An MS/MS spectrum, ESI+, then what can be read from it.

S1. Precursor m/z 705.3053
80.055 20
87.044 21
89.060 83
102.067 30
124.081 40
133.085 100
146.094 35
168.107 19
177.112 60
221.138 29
Low-mass fragments fit 89.060 C4H9O2+, 87.044 C4H7O2+. Possible markers: 89.060 (polyethylene glycol unit). Retention time: 4.7 min.

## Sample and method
Organism or sample type: Homo sapiens
MS platform: maXis impact HD
Extract: 90% ethanol-water
Material: stool (fecal swab)
Method: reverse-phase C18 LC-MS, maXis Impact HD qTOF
Project: American Gut Phase 1 - Metabolomics
MassIVE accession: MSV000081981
